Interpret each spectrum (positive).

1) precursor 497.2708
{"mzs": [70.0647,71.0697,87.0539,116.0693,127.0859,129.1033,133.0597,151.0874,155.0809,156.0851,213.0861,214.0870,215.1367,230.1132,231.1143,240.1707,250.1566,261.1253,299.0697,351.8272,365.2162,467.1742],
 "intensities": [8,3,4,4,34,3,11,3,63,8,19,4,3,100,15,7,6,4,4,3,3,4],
 "ann": ["C4H8N+","","","","C6H11N2O+","","C4H9N2O3+","","C7H11N2O2+","","C9H13N2O4+","","","C9H16N3O4+","","C12H22N3O2+","","","","","",""]}
Assignment: Tentatively CCC(C)C(NC(=O)C1CCCN1C(=O)CN)C(=O)N1CCCC1C(=O)NC(CC(N)=O)C(=O)O or a related isomer (C22H36N6O7, [M+H]+). Likely class: Polypeptides. Confidence 0.52. tR 2.3 min.
Possible structures for C22H36N6O7 [M+H]+ (probability): CCC(C)C(NC(=O)C1CCCN1C(=O)CN)C(=O)N1CCCC1C(=O)NC(CC(N)=O)C(=O)O: 30%; CC(C)CC(NC(=O)C1CCCN1C(=O)CN)C(=O)N1CCCC1C(=O)NC(CC(N)=O)C(=O)O (in silico): 10%; none of these: 60%

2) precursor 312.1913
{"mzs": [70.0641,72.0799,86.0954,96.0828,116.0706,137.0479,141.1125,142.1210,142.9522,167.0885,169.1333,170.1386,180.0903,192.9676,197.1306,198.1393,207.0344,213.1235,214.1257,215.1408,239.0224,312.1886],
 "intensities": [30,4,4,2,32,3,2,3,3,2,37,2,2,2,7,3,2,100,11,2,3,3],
 "ann": ["C4H8N+","C4H10N+","","","C5H10NO2+ (loss of C10H16N2O2)","","","","","","C9H17N2O+ (loss of C6H9NO3)","","","","","","","C10H17N2O3+ (loss of C5H9NO)","","","","C15H26N3O4+ precursor"]}
Assignment: Ion formula probably C15H26N3O4+. Another ion of the same compound would help confirm this. Confidence 0.70. tR 1.9 min.

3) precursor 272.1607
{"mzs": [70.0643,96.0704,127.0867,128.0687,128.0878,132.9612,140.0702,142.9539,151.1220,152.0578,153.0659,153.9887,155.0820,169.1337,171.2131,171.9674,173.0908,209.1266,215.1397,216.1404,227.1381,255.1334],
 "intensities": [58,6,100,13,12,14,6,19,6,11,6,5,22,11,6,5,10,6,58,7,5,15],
 "ann": ["C4H8N+","","C6H11N2O+ (loss of C6H11NO3)","","","","C7H10NO2+ (loss of C5H12N2O2)","","C9H15N2+ (loss of C3H7NO4)","C7H8N2O2+•","C7H9N2O2+ (loss of C5H13NO2)","","C7H11N2O2+ (loss of C5H11NO2)","C9H17N2O+ (loss of C3H5NO3)","","","C7H13N2O3+ (loss of C5H9NO)","","","","C11H19N2O3+ (loss of CH3NO)","C12H19N2O4+ (loss of NH3)"]}
Assignment: Tentatively Gly-Pro-Val, CC(C)C(NC(=O)C1CCCN1C(=O)CN)C(=O)O or a related isomer (C12H21N3O4, [M+H]+). Likely class: Polypeptides. Confidence 0.50. tR 0.6 min.
Possible structures for C12H21N3O4 [M+H]+ (probability): Gly-Pro-Val, CC(C)C(NC(=O)C1CCCN1C(=O)CN)C(=O)O: 50%; none of these: 50%

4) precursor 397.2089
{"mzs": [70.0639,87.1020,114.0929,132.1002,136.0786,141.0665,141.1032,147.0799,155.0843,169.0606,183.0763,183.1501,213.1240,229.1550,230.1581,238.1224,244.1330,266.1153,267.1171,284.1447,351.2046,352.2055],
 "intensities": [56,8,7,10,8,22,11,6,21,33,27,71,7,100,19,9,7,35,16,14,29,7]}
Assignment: Ion formula probably C18H29N4O6+. This scan alone may not settle the call. tR 2.7 min.

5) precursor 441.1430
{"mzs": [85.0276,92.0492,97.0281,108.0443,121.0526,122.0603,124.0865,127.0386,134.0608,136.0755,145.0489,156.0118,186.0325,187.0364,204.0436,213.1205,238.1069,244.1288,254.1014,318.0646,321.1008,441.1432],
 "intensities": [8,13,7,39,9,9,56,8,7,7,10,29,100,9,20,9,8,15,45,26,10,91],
 "ann": ["C4H5O2+","C6H6N+","C5H5O2+","C6H6NO+","","C7H8NO+","C6H10N3+ from *Nc1nc(C)cc(C)n1","C6H7O3+","","C8H10NO+","C6H9O4+","C6H6NO2S+","","","","","C12H16NO4+","C10H18N3O4+ (loss of C8H7NO3S)","C12H16NO5+ from *c1ccc(NC2OC(CO)C(O)C(O)C2O)cc1","C12H16NO7S+ from *S(=O)(=O)c1ccc(NC2OC(CO)C(O)C(O)C2O)cc1","","C18H25N4O7S+ precursor"]}
Assignment: Likely Cc1cc(C)nc(NS(=O)(=O)c2ccc(NC3OC(CO)C(O)C(O)C3O)cc2)n1 (C18H24N4O7S, [M+H]+). Likely class: Benzene and substituted derivatives. Confidence 0.77. tR 2.1 min.
Possible structures for C18H24N4O7S [M+H]+ (probability): Cc1cc(C)nc(NS(=O)(=O)c2ccc(NC3OC(CO)C(O)C(O)C3O)cc2)n1: 77%; none of these: 23%

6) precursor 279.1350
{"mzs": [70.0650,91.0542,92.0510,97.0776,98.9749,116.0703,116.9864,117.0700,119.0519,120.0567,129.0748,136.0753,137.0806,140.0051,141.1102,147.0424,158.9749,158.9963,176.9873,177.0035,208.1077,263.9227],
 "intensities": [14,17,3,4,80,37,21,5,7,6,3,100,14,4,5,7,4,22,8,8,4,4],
 "ann": ["C4H8N+","C7H7+ (loss of C7H12N2O4)","","","","C5H10NO2+ (loss of C9H9NO2)","","C9H9+ (loss of C5H10N2O4)","","","","C8H10NO+ (loss of C6H9NO3)","","","","","","","","","",""]}
Assignment: Tentatively tyrosyl-proline, NC(Cc1ccc(O)cc1)C(=O)N1CCCC1C(=O)O or a related isomer (C14H18N2O4, [M+H]+). Confidence 0.67. tR 1.3 min.
Possible structures for C14H18N2O4 [M+H]+ (probability): tyrosyl-proline, NC(Cc1ccc(O)cc1)C(=O)N1CCCC1C(=O)O: 67%; none of these: 33%

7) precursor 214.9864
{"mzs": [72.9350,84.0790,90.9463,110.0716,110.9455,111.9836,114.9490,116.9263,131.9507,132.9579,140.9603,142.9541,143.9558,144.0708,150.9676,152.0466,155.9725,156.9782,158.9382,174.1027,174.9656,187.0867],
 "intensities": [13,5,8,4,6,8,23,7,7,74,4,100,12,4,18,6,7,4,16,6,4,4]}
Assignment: Likely inorganic or metal-containing ion. Confidence 0.80. tR 1.9 min.

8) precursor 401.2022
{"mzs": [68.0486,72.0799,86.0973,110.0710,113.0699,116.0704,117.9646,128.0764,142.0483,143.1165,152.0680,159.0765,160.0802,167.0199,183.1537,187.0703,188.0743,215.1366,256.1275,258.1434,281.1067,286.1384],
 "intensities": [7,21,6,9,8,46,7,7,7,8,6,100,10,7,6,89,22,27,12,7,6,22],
 "ann": ["C4H6N+","C4H10N+","","C5H8N3+","C5H9N2O+","C5H10NO2+","","","","","","C6H11N2O3+","","C5H3N4O3+","","C7H11N2O4+","","","C11H18N3O4+ (loss of C6H11NO3)","C11H20N3O4+ (loss of C6H9NO3)","","C12H20N3O5+ (loss of C5H9NO2)"]}
Assignment: Ion C17H29N4O7+, likely [M+H]+ of C17H28N4O7; structure open. Confidence 0.77. tR 2.1 min.

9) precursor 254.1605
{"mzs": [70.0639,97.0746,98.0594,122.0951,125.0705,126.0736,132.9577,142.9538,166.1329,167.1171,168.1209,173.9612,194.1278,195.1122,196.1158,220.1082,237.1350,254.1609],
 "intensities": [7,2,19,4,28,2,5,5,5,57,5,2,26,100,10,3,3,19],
 "ann": ["","","C5H8NO+ (loss of C6H12N4O)","","C6H9N2O+ (loss of C5H11N3O)","","","","C9H16N3+ (loss of C2H4N2O2)","C9H15N2O+ (loss of C2H5N3O)","","","C10H16N3O+ (loss of CH4N2O)","C10H15N2O2+ (loss of CH5N3)","","","","C11H20N5O2+ precursor"]}
Assignment: Tentatively Verpacamide A, NC(N)=NCCCC1NC(=O)C2CCCN2C1=O or a related isomer (C11H19N5O2, [M+H]+). Likely class: Carboxylic acids and derivatives. Confidence 0.57. tR 0.5 min.
Possible structures for C11H19N5O2 [M+H]+ (probability): Verpacamide A, NC(N)=NCCCC1NC(=O)C2CCCN2C1=O: 57%; none of these: 43%

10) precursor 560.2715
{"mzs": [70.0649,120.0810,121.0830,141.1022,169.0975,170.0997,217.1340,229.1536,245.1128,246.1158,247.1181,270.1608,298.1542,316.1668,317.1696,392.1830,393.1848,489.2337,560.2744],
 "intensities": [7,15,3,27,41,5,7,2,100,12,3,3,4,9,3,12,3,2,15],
 "ann": ["C4H8N+","C8H10N+","","C7H13N2O+","C8H13N2O2+","","","","C10H17N2O5+","","","","","","","","","","C27H38N5O8+ precursor"]}
Assignment: [M+H]+ of C27H37N5O8; probably CC(N)C(=O)N1CCCC1C(=O)NC(Cc1ccccc1)C(=O)N1CCCC1C(=O)NC(CCC(=O)O)C(=O)O or a near isomer. Likely class: Polypeptides. Confidence 0.78. tR 2.8 min.
Possible structures for C27H37N5O8 [M+H]+ (probability): CC(N)C(=O)N1CCCC1C(=O)NC(Cc1ccccc1)C(=O)N1CCCC1C(=O)NC(CCC(=O)O)C(=O)O: 78%; none of these: 22%

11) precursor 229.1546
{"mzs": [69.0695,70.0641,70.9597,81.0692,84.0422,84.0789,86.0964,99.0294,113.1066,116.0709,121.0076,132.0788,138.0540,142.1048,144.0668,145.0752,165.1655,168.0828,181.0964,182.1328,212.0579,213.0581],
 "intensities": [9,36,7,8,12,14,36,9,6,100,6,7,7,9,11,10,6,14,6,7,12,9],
 "ann": ["C5H9+ (loss of C6H12N2O3)","C4H8N+ (loss of C7H13NO3)","","C6H9+ (loss of C5H12N2O3)","","","C5H12N+ (loss of C6H9NO3)","","C6H13N2+ (loss of C5H8O3)","C5H10NO2+ (loss of C6H11NO)","","","","","","C9H9N2+ (loss of C2H12O3)","","","C9H13N2O2+ (loss of C2H8O)","","",""]}
Assignment: Tentatively H-Ile-Pro-OH, CCC(C)C(N)C(=O)N1CCCC1C(=O)O or a related isomer (C11H20N2O3, [M+H]+). Likely class: Carboxylic acids and derivatives. Confidence 0.58. tR 2.0 min.
Possible structures for C11H20N2O3 [M+H]+ (probability): H-Ile-Pro-OH, CCC(C)C(N)C(=O)N1CCCC1C(=O)O: 23%; Leucylproline, CC(C)CC(N)C(=O)N1CCCC1C(=O)O: 10%; none of these: 67%

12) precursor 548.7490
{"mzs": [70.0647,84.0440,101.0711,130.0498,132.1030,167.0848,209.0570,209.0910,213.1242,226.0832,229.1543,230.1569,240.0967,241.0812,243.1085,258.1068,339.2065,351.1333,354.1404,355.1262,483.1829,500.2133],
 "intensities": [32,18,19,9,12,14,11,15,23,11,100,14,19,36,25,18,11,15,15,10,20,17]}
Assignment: Low-mass fragments fit 130.0498 C5H8NO3+, 101.0711 C4H9N2O+, 84.0440 C4H6NO+, 70.0647 C4H8N+. Formula: undetermined. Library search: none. tR 2.7 min.

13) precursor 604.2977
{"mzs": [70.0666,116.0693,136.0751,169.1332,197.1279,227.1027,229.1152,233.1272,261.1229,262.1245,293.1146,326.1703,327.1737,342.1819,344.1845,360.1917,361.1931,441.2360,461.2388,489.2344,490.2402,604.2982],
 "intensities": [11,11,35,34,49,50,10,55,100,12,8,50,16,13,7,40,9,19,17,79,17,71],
 "ann": ["","","C8H10NO+","C9H17N2O+","C10H17N2O2+","C10H15N2O4+","","C13H17N2O2+","C14H17N2O3+","","","C15H24N3O5+","","","C20H26NO4+","C19H26N3O4+","","","C23H33N4O6+ (loss of C6H9NO3)","C24H33N4O7+ (loss of C5H9NO2)","","C29H42N5O9+ precursor"]}
Assignment: [M+H]+ of C29H41N5O9; probably beta-casochemotide-1, CC(C)C(NC(=O)C1CCCN1C(=O)C(N)Cc1ccc(O)cc1)C(=O)NC(CCC(=O)O)C(=O)N1CCCC1C(=O)O or a near isomer. Likely class: Polypeptides. Confidence 0.73. tR 2.6 min.
Possible structures for C29H41N5O9 [M+H]+ (probability): beta-casochemotide-1, CC(C)C(NC(=O)C1CCCN1C(=O)C(N)Cc1ccc(O)cc1)C(=O)NC(CCC(=O)O)C(=O)N1CCCC1C(=O)O: 73%; none of these: 27%

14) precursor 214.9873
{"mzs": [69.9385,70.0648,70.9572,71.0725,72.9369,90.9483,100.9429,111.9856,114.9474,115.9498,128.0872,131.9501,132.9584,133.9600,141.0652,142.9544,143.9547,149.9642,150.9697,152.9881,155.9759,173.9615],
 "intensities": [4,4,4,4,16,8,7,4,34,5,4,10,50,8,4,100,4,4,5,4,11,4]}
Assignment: Likely inorganic or metal-containing ion. Confidence 0.80. tR 0.7 min.

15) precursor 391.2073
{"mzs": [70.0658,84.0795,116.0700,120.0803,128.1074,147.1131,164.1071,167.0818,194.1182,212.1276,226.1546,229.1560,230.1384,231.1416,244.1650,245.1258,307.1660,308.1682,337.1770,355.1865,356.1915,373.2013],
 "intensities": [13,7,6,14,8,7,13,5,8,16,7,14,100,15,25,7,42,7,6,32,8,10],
 "ann": ["C4H8N+","","C5H10NO2+","C8H10N+","C7H14NO+","C6H15N2O2+","C10H14NO+","C8H11N2O2+","","C11H18NO3+ (loss of C6H13NO5)","","","C11H20NO4+ (loss of C6H11NO4)","","","","","","","C17H27N2O6+ (loss of 2 H2O)","",""]}
Assignment: Ion C17H31N2O8+, likely [M+H]+ of C17H30N2O8; structure open. Likely class: Carboxylic acids and derivatives. This scan alone may not settle the call. Confidence 0.90. tR 2.0 min.

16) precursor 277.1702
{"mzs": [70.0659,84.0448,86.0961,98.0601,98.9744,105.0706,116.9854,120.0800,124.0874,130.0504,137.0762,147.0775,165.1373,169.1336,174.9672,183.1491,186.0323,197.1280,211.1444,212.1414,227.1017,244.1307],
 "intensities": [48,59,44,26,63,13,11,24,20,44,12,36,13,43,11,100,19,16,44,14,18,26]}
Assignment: Low-mass fragments fit 169.1336 C9H17N2O+, 120.0800 C8H10N+, 98.0601 C5H8NO+, 86.0961 C5H12N+, 84.0448 C4H6NO+. Formula: undetermined. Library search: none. tR 2.6 min.

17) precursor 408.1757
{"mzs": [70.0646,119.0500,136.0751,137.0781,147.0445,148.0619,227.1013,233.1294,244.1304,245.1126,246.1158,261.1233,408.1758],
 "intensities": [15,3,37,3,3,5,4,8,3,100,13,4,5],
 "ann": ["C4H8N+","","C8H10NO+","","","","","","","C10H17N2O5+ (loss of C9H9NO2)","","","C19H26N3O7+ precursor"]}
Assignment: [M+H]+ of C19H25N3O7; probably Tyr-Pro-Glu, NC(Cc1ccc(O)cc1)C(=O)N1CCCC1C(=O)NC(CCC(=O)O)C(=O)O or a near isomer. Confidence 0.75. tR 1.9 min.
Possible structures for C19H25N3O7 [M+H]+ (probability): Tyr-Pro-Glu, NC(Cc1ccc(O)cc1)C(=O)N1CCCC1C(=O)NC(CCC(=O)O)C(=O)O: 75%; none of these: 25%

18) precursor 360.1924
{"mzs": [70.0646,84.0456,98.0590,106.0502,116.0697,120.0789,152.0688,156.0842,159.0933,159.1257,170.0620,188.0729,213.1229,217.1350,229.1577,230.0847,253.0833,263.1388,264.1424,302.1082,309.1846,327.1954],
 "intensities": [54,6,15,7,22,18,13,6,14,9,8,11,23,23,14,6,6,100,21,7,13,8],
 "ann": ["C4H8N+","","C5H8NO+","C3H8NO3+","C5H10NO2+","","","","","","","","C10H17N2O3+ (loss of C9H9NO)","","C16H21O+ (loss of C3H5N3O3)","","","C14H19N2O3+ (loss of C5H7NO)","","","",""]}
Assignment: Tentatively Pro-Pro-Phe, O=C(O)C(Cc1ccccc1)NC(=O)C1CCCN1C(=O)C1CCCN1 or a related isomer (C19H25N3O4, [M+H]+). Likely class: Polypeptides. Confidence 0.52. tR 2.6 min.
Possible structures for C19H25N3O4 [M+H]+ (probability): Pro-Pro-Phe, O=C(O)C(Cc1ccccc1)NC(=O)C1CCCN1C(=O)C1CCCN1: 44%; none of these: 56%

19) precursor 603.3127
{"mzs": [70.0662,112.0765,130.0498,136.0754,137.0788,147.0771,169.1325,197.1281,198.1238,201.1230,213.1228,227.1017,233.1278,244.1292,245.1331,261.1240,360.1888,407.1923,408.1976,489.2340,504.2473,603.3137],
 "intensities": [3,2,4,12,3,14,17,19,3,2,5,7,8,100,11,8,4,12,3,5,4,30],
 "ann": ["","","C5H8NO3+","C8H10NO+","","","C9H17N2O+","C10H17N2O2+","","","C10H17N2O3+","C10H15N2O4+","C13H17N2O2+","C10H18N3O4+","","","","C19H27N4O6+ (loss of C10H16N2O2)","","C24H33N4O7+ (loss of C5H10N2O)","","C29H43N6O8+ precursor"]}
Assignment: [M+H]+ of C29H42N6O8; probably CC(C)C(N)C(=O)N1CCCC1C(=O)NC(Cc1ccc(O)cc1)C(=O)N1CCCC1C(=O)NC(CCC(N)=O)C(=O)O or a near isomer. Likely class: Polypeptides. Confidence 0.76. tR 2.4 min.
Possible structures for C29H42N6O8 [M+H]+ (probability): CC(C)C(N)C(=O)N1CCCC1C(=O)NC(Cc1ccc(O)cc1)C(=O)N1CCCC1C(=O)NC(CCC(N)=O)C(=O)O: 76%; none of these: 24%

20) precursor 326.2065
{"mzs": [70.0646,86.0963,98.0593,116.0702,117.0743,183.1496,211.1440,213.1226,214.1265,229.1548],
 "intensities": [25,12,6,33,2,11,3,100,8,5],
 "ann": ["C4H8N+","C5H12N+","C5H8NO+","C5H10NO2+","","C10H19N2O+ (loss of C6H9NO3)","","C10H17N2O3+ (loss of C6H11NO)","","C11H21N2O3+ (loss of C5H7NO)"]}
Assignment: Tentatively Ile-Pro-Pro, CCC(C)C(N)C(=O)N1CCCC1C(=O)N1CCCC1C(=O)O or a related isomer (C16H27N3O4, [M+H]+). Likely class: Polypeptides. Confidence 0.52. tR 2.2 min.
Possible structures for C16H27N3O4 [M+H]+ (probability): Ile-Pro-Pro, CCC(C)C(N)C(=O)N1CCCC1C(=O)N1CCCC1C(=O)O: 34%; Leu-Pro-Pro, CC(C)CC(N)C(=O)N1CCCC1C(=O)N1CCCC1C(=O)O: 30%; none of these: 36%

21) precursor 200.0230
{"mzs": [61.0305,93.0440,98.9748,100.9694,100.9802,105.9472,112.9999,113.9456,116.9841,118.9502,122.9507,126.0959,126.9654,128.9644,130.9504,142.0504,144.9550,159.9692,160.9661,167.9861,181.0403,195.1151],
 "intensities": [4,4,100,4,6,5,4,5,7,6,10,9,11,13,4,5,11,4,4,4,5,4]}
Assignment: Likely inorganic or metal-containing ion. Confidence 0.80. tR 0.8 min.

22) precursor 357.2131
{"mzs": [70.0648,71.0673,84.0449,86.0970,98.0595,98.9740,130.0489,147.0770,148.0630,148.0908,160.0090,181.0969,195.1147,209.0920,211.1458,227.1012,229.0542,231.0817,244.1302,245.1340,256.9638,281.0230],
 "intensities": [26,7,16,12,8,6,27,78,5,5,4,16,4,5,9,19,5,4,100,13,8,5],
 "ann": ["C4H8N+","","C4H6NO+","C5H12N+","C5H8NO+","","C5H8NO3+","C5H11N2O3+","","","","C9H13N2O2+ (loss of C7H16N2O3)","","C10H13N2O3+ (loss of C6H16N2O2)","","C10H15N2O4+ (loss of C6H14N2O)","","","","","",""]}
Assignment: Tentatively Ile-Pro-Gln, CCC(C)C(N)C(=O)N1CCCC1C(=O)NC(CCC(N)=O)C(=O)O or a related isomer (C16H28N4O5, [M+H]+). Confidence 0.52. tR 1.1 min.
Possible structures for C16H28N4O5 [M+H]+ (probability): Ile-Pro-Gln, CCC(C)C(N)C(=O)N1CCCC1C(=O)NC(CCC(N)=O)C(=O)O: 38%; Leu-Pro-Gln, CC(C)CC(N)C(=O)N1CCCC1C(=O)NC(CCC(N)=O)C(=O)O: 20%; none of these: 42%

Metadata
Source: Pseudomonas aeruginosa
Mass spectrometer: impact
This injection: strain: PAO1; medium: LB; time: 72 h; setting: static 24-well plate, 37 C
Data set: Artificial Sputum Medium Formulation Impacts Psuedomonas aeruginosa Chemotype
Keywords: artificial sputum medium, ASM, Biofilm
